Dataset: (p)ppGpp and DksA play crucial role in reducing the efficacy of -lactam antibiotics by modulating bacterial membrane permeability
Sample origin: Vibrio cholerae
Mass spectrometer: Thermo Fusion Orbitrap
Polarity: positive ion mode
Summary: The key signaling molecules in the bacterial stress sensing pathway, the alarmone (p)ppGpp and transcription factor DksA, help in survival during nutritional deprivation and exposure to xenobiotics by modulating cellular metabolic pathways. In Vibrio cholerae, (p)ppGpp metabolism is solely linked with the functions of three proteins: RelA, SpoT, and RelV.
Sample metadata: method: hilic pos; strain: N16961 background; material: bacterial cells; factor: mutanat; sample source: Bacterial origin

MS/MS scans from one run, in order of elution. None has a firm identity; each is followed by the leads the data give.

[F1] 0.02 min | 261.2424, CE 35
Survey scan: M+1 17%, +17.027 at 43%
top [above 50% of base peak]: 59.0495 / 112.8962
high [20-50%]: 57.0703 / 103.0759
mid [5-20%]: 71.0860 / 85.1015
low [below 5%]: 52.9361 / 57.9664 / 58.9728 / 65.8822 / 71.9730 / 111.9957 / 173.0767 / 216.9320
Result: Likely formula C15H32O3 ([M+H]+, ion C15H33O3+). Class: Organooxygen compounds. (p = 0.95).
Ranked candidates for C15H32O3 [M+H]+: 1-[2-(2-methoxyethoxy)ethoxy]decane, CCCCCCCCCCOCCOCCOC, p=0.45; other, p=0.55
Annotated peaks: 103.0759 C5H11O2+; 85.1015 C6H13+; 71.0860 C5H11+; 59.0495 C3H7O+; 57.0703 C4H9+

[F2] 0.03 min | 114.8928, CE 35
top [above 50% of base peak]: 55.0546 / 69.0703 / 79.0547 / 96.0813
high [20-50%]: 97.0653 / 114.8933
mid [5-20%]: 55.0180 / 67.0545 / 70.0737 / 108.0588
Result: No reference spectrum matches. No confident formula.

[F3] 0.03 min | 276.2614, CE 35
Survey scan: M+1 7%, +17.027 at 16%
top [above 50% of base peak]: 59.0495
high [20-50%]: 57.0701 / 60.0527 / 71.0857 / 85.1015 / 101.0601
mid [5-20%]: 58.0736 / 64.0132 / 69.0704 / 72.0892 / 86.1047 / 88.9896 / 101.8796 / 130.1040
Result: Likely formula C16H34O3 ([M+H]+, ion C16H35O3+). The selected precursor is its M+1 isotope peak. (p = 0.92)

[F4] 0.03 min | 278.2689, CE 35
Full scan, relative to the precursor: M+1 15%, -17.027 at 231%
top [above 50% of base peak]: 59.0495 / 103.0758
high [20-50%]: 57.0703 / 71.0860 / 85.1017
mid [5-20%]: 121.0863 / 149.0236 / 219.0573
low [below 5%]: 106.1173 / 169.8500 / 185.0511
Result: [M+NH4]+ of C15H32O3; a weak lead is 1-[2-(2-methoxyethoxy)ethoxy]decane, CCCCCCCCCCOCCOCCOC or something close to it. Class: Organooxygen compounds. (p = 0.52).
Ranked candidates for C15H32O3 [M+NH4]+: 1-[2-(2-methoxyethoxy)ethoxy]decane, CCCCCCCCCCOCCOCCOC, p=0.52; 2-(1-decoxypropan-2-yloxy)ethanol, CCCCCCCCCCOCC(C)OCCO, p=0.04; other, p=0.44
Annotated peaks: 121.0863 C5H13O3+; 103.0758 C5H11O2+; 85.1017 C6H13+; 71.0860 C5H11+; 59.0495 C3H7O+; 57.0703 C4H9+

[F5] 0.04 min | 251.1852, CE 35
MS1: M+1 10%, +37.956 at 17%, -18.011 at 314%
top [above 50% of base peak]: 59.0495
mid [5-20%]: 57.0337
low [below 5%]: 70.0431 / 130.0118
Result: Likely Tetrapropylene glycol, CC(O)COC(C)COC(C)COC(C)CO (C12H26O5, [M+H]+). Class: Organooxygen compounds. (p = 0.71).
Ranked candidates for C12H26O5 [M+H]+: Tetrapropylene glycol, CC(O)COC(C)COC(C)COC(C)CO, p=0.71; CC(O)COC(C)COCC(C)OCC(C)O, p=0.05; other, p=0.24
Annotated peaks: 59.0495 C3H7O+; 57.0337 C3H5O+

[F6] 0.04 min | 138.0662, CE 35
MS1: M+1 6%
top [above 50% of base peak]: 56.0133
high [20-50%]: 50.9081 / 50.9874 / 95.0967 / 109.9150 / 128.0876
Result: Likely formula C6H7N3O ([M+H]+, ion C6H8N3O+). Some main peaks are unassigned, so the spectrum may be mixed.

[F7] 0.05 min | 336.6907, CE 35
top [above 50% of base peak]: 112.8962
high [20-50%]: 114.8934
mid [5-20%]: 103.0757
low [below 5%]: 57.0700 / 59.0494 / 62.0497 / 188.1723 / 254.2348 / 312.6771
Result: Likely inorganic or metal-containing ion. (p = 0.80)

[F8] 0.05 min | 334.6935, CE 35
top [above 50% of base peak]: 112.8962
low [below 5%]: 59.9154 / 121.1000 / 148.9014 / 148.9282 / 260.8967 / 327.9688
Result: Likely inorganic or metal-containing ion. (p = 0.65)

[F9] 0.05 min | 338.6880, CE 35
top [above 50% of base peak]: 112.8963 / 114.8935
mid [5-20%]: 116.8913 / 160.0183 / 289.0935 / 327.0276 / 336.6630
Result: Likely inorganic or metal-containing ion. This scan alone may not settle the call. (p = 0.78)

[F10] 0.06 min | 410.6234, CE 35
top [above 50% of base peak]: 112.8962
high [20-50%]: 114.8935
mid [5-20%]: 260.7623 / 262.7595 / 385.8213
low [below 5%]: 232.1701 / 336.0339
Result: Likely inorganic or metal-containing ion. This scan alone may not settle the call. (p = 0.78)

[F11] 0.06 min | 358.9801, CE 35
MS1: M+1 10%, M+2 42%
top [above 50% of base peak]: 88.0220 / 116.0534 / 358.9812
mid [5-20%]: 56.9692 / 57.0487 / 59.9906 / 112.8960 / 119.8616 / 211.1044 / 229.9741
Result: Reads as aluminium adduct ion (AlC15H8O7S+). (p = 0.62)

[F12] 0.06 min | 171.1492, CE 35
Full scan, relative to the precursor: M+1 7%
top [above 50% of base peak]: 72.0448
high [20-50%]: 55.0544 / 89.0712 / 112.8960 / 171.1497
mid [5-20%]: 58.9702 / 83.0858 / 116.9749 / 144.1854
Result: Tentatively 3-Cyclohexyl-1,1-dimethylurea, CN(C)C(=O)NC1CCCCC1 (C9H18N2O, [M+H]+). (p = 0.59).
Ranked candidates for C9H18N2O [M+H]+: 3-Cyclohexyl-1,1-dimethylurea, CN(C)C(=O)NC1CCCCC1, p=0.59; N,N,4,4,6-pentamethyl-5,6-dihydro-1,3-oxazin-2-amine, CC1CC(C)(C)N=C(N(C)C)O1, p=0.05; other, p=0.36
Annotated peaks: 171.1497 C9H19N2O+ precursor; 89.0712 C3H9N2O+; 83.0858 C6H11+; 72.0448 C3H6NO+; 55.0544 C4H7+

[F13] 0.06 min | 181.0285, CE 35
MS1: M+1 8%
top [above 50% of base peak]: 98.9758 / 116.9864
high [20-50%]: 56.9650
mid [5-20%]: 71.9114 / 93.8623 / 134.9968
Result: Likely inorganic or metal-containing ion. (p = 0.80)

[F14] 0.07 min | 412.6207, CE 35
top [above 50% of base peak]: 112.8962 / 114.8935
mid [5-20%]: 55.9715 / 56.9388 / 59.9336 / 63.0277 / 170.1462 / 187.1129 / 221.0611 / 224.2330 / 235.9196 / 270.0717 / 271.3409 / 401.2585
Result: Likely inorganic or metal-containing ion. This scan alone may not settle the call. (p = 0.78)

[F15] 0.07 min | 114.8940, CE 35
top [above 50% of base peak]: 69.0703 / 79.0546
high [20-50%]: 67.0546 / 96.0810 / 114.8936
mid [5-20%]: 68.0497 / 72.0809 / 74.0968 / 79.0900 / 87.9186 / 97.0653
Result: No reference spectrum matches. No confident formula.

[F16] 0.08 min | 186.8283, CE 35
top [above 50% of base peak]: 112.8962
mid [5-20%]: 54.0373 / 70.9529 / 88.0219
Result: Likely inorganic or metal-containing ion. This scan alone may not settle the call. (p = 0.78)

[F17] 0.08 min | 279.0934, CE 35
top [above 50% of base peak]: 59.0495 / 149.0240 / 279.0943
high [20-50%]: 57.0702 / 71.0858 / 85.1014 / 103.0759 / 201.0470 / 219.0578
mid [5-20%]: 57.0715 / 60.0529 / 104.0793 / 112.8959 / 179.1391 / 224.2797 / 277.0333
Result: Tentative composition C18H16OP+. The spectrum may be mixed.

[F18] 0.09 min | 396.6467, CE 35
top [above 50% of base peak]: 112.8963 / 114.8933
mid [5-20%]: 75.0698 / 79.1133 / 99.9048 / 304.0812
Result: Likely inorganic or metal-containing ion. (p = 0.65)

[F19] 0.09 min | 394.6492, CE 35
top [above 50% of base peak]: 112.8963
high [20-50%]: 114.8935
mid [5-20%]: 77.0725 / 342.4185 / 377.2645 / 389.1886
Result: Likely inorganic or metal-containing ion. This scan alone may not settle the call. (p = 0.78)
